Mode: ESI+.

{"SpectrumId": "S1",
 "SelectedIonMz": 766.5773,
 "peaks": {"101.0703": 0.48,"184.0751": [1.00, "C12H10NO+"],"185.0777": 0.10,"762.5869": 0.06,"763.5186": 0.04,"763.5979": 0.06,"764.5258": 0.05,"764.8566": 0.05,"766.5781": [0.28, "C44H81NO7P+ precursor"]}}
Composition C44H81NO7P+; not identified further. This scan alone may not settle the call. Retention 708 s.

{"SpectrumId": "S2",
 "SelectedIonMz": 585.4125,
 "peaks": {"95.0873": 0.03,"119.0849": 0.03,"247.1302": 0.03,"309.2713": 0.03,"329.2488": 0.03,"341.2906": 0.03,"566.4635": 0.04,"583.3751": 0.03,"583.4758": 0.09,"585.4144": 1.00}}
By mass alone: 119.0849 C9H11+. Formula: undetermined. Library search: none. Retention 711 s.

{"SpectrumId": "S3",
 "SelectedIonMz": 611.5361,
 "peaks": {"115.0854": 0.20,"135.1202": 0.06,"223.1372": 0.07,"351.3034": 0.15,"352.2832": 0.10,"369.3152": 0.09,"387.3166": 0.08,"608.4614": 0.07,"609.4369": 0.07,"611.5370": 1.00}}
Tentatively NAOrn 15:0/16:0, CCCCCCCCCCCCCCC(=O)OC(CCCCCCCC)CCCCCCC(=O)NC(CCCN)C(=O)O or a related isomer (C36H70N2O5, [M+H]+). Retention 711 s.

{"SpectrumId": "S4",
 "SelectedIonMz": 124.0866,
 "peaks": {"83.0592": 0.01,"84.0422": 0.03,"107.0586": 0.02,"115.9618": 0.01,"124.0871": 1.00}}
Composition C6H10N3+; not identified further. This scan alone may not settle the call. Retention 711 s.

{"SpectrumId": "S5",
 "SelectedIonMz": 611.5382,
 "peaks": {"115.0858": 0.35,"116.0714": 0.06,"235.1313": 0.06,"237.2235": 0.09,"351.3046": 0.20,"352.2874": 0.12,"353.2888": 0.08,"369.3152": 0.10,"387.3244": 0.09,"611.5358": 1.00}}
[M+H]+ of C36H70N2O5; probably NAOrn 15:0/16:0, CCCCCCCCCCCCCCC(=O)OC(CCCCCCCC)CCCCCCC(=O)NC(CCCN)C(=O)O or a near isomer. Retention 714 s.

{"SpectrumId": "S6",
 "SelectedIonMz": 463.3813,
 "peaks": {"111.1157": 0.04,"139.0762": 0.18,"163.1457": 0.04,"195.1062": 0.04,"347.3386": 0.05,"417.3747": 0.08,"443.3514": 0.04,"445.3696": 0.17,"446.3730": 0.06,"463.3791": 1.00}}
Composition C29H51O4+; not identified further. This scan alone may not settle the call. Retention 716 s.

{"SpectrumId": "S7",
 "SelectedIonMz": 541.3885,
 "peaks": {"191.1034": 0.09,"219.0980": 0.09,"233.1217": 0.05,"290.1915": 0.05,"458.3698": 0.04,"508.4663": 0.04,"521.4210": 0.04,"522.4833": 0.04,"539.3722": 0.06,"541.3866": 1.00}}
Tentative composition C34H53O5+. This scan alone may not settle the call. Retention 717 s.

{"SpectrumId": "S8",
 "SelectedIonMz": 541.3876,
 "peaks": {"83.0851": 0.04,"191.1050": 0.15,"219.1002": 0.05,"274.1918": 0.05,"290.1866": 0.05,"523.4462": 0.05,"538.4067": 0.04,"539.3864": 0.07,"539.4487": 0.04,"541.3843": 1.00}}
By mass alone: 83.0851 C6H11+. Formula: undetermined. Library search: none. Retention 718 s.

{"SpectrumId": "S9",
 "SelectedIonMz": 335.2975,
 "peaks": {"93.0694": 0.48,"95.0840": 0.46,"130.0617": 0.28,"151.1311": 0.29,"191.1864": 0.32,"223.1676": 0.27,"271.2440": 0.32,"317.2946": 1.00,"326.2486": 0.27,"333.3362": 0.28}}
By mass alone: 93.0694 C7H9+. Formula: undetermined. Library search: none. Retention 718 s.

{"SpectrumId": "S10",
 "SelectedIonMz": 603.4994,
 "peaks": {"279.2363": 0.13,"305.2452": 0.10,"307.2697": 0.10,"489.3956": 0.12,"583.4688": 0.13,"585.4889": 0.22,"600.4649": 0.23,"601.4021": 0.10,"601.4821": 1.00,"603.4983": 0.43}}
Composition C38H67O5+; not identified further. Retention 721 s.

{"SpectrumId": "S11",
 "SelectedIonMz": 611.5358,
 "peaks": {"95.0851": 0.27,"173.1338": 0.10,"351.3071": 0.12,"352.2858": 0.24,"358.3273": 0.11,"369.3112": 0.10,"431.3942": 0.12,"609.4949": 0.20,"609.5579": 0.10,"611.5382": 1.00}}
Composition C36H71N2O5+; not identified further. This scan alone may not settle the call. Retention 724 s.

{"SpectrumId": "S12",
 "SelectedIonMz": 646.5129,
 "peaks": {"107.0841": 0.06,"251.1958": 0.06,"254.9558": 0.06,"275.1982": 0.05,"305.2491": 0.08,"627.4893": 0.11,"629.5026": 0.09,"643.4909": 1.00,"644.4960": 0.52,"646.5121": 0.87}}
Tentative composition C40H69O6+. What was isolated is the M+1 isotope of that ion. Retention 725 s.

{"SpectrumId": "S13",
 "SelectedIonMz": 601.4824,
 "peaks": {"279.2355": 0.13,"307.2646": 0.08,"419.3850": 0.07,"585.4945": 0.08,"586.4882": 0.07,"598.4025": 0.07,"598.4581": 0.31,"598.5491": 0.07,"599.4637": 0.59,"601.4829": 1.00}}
Tentative composition C38H65O5+. This scan alone may not settle the call. Retention 725 s.

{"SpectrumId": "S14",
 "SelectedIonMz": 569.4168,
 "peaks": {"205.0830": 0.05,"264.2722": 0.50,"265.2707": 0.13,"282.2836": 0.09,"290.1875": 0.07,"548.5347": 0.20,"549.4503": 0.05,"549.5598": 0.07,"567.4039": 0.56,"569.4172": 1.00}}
Formula: undetermined. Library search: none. Retention 726 s.

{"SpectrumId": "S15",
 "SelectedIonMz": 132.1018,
 "peaks": {"86.0953": [0.98, "C5H12N+ loss of CH2O2"],"87.0985": 0.05,"111.0197": 0.08,"132.1015": [1.00, "C6H14NO2+ precursor"]}}
Tentatively Leucine, CC(C)CC(N)C(=O)O or a related isomer (C6H13NO2, [M+H]+). This scan alone may not settle the call. Retention 727 s.
Ranked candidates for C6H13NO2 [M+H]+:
Leucine, CC(C)CC(N)C(=O)O 50%
Isoleucine, CCC(C)C(N)C(=O)O 4%
not listed 46%

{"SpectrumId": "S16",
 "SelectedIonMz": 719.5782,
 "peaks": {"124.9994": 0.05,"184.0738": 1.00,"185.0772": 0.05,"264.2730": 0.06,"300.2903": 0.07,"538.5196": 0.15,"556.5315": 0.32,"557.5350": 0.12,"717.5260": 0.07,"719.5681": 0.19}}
Tentatively the lipid PC O-32:1 (C40H80NO7P, [M+H]+). What was isolated is the M+1 isotope of that ion. Retention 727 s.

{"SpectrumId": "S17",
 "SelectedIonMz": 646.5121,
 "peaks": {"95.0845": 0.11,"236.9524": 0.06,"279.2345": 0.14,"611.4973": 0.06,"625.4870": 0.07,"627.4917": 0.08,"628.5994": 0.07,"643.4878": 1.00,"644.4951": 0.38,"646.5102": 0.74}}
Tentative composition C40H69O6+. What was isolated is the M+1 isotope of that ion. Retention 727 s.

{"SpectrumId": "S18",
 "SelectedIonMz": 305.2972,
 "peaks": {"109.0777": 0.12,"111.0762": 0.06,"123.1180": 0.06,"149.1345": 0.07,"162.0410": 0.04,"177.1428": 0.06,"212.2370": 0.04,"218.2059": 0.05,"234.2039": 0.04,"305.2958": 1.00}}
Tentative composition C20H37N2+. This scan alone may not settle the call. Retention 727 s.

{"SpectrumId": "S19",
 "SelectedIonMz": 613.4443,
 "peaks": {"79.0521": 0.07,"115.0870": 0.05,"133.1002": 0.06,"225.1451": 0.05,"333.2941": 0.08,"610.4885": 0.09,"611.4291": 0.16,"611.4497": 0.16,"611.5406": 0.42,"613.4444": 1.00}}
By mass alone: 133.1002 C10H13+, 115.0870 C5H11N2O+. Formula: undetermined. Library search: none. Retention 727 s.

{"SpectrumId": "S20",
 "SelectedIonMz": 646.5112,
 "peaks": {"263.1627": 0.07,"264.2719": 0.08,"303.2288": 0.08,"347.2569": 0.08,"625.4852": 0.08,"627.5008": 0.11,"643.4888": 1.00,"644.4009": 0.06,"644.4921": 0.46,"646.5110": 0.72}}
Formula: undetermined. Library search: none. Retention 728 s.

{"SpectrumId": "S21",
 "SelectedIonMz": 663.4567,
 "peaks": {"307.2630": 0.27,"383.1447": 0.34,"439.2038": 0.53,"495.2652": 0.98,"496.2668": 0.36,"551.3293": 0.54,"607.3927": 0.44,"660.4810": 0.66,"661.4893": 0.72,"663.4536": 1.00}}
Ion C42H64O4P+, likely [M+H]+ of C42H63O4P; structure open. Retention 730 s.

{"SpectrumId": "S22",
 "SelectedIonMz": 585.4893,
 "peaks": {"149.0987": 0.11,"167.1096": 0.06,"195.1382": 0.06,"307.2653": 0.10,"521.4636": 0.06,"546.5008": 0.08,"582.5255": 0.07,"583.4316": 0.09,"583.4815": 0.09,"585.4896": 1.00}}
Tentative composition C38H65O4+. This scan alone may not settle the call. Retention 731 s.

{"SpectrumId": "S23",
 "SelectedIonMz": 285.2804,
 "peaks": {"83.0838": 0.08,"103.0722": 0.08,"149.1230": 0.09,"223.2451": 0.09,"257.2477": [0.84, "C16H33O2+ loss of C2H4"],"258.2545": 0.25,"275.2596": 0.22,"275.9468": 0.09,"276.2692": 0.14,"285.2799": [1.00, "C18H37O2+ precursor"]}}
[M+H]+ of C18H36O2; probably ethyl hexadecanoate, CCCCCCCCCCCCCCCC(=O)OCC or a near isomer. Class: Fatty Acyls. Retention 733 s.
Ranked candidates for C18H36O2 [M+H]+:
ethyl hexadecanoate, CCCCCCCCCCCCCCCC(=O)OCC 39%
not listed 61%

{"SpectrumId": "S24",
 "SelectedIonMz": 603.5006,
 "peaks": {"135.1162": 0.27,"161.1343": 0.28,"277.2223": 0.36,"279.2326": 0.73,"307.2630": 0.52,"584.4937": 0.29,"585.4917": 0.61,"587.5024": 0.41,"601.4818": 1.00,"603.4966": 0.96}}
Composition C38H67O5+; not identified further. Retention 735 s.

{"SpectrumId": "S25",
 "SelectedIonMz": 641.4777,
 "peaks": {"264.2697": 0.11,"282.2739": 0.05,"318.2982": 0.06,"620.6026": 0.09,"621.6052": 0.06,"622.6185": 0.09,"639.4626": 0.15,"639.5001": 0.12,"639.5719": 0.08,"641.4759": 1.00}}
Tentative composition C40H65O6+. Retention 735 s.

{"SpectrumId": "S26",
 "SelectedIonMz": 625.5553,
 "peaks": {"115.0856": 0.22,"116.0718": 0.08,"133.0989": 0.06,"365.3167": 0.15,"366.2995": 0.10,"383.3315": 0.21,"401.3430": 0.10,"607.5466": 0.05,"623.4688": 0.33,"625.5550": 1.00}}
Formula: undetermined. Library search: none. Retention 736 s.

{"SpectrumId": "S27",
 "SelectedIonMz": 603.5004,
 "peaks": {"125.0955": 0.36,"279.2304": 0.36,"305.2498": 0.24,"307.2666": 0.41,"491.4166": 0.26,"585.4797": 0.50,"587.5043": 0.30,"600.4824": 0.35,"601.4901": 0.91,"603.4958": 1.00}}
Tentative composition C38H67O5+. Retention 736 s.

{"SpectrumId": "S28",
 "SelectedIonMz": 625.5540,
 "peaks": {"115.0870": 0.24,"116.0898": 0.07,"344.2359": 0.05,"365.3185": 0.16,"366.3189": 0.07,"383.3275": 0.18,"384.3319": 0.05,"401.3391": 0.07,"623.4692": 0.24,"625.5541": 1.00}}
By mass alone: 115.0870 C5H11N2O+. Formula: undetermined. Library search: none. Retention 737 s.

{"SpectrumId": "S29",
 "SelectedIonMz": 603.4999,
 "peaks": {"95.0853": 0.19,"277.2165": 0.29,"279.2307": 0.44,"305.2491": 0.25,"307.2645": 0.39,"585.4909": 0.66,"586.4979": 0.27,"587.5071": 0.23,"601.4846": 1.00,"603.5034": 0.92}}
By mass alone: 95.0853 C7H11+. Formula: undetermined. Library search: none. Retention 737 s.

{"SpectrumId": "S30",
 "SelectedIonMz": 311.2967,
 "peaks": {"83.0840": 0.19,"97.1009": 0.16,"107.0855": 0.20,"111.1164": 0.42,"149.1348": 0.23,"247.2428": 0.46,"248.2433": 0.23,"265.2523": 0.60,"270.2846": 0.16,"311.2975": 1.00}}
Mass differences fit C2H6O to 265.2523. By mass alone: 111.1164 C8H15+, 107.0855 C8H11+, 97.1009 C7H13+. Formula: undetermined. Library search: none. Retention 738 s.

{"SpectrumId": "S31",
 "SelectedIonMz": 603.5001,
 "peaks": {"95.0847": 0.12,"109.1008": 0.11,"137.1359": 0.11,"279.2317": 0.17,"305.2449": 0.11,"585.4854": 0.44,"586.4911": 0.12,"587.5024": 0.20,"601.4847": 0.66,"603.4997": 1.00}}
Composition C38H67O5+; not identified further. Retention 738 s.

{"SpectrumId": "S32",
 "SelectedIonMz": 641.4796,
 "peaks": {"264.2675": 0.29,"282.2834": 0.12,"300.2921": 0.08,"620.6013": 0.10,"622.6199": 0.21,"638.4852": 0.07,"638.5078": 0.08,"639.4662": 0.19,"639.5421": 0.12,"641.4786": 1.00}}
Tentative composition C40H65O6+. Retention 738 s.

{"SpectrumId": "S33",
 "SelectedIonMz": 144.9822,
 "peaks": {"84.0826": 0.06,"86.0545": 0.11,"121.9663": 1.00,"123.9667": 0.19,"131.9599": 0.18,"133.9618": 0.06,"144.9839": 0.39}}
Likely inorganic or metal-containing ion. Retention 743 s.

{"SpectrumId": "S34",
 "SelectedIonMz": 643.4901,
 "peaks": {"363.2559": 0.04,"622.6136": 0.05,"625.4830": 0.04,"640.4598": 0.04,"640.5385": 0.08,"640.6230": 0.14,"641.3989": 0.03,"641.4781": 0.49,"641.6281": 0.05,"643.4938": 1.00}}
Formula: undetermined. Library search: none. Retention 746 s.

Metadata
Sample origin: Mus musculus
MS platform: maXis
Preparation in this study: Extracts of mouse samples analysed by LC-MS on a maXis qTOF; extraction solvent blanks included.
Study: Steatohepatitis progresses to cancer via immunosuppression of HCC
Tags: HCC, NAFLD, NASH
